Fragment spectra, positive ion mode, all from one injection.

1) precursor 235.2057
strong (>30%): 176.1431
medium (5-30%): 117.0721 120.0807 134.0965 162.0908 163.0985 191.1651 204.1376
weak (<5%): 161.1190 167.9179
Unassigned. tR 972 s.

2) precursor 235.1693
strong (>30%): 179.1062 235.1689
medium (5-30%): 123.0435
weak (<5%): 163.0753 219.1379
[M+H]+ of C15H22O2, probably 3,5-Ditert-butyl-4-hydroxybenzaldehyde, CC(C)(C)c1cc(C=O)cc(C(C)(C)C)c1O. tR 950 s.
Assigned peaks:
123.0435 C7H7O2+
179.1062 C11H15O2+ (*c1cc(C=O)cc(C(C)(C)C)c1O)
219.1379 C14H19O2+
235.1689 C15H23O2+ (precursor)
Structure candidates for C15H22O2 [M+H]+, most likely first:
3,5-Ditert-butyl-4-hydroxybenzaldehyde, CC(C)(C)c1cc(C=O)cc(C(C)(C)C)c1O, p=0.90
3,5-Di-tert-butylsalicylaldehyde, CC(C)(C)c1cc(C=O)c(O)c(C(C)(C)C)c1, p=0.05
other, p=0.05

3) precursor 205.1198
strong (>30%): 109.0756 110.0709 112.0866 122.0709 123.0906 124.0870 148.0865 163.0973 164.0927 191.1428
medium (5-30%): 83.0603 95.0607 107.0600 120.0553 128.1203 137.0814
Ion formula probably C9H13N6+. tR 1007 s.
Assigned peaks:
83.0603 C4H7N2+
95.0607 C5H7N2+
107.0600 C6H7N2+
109.0756 C6H9N2+
110.0709 C5H8N3+
112.0866 C5H10N3+
120.0553 C6H6N3+
122.0709 C6H8N3+
123.0906 C7H11N2+
124.0870 C6H10N3+
137.0814 C6H9N4+
148.0865 C8H10N3+
163.0973 C8H11N4+
164.0927 C7H10N5+

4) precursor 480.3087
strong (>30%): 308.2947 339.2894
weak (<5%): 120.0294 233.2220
Likely the lipid LPE 18:1 (C23H46NO7P, [M+H]+). tR 959 s.
Assigned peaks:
308.2947 C20H38NO+
339.2894 C21H39O3+

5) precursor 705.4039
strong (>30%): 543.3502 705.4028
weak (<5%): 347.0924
Ion formula probably C33H62NaO14+. tR 1021 s.

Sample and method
Source: Sorghum bicolor
Acquired on: Orbitrap Fusion
Run details: method: HSS T3 reversed-phase LC, positive ESI, Orbitrap Fusion; material: root; strain: accession PI29
Study: Sorghum Root Metabolomics
Keywords: Sorghum, root, plant
Repository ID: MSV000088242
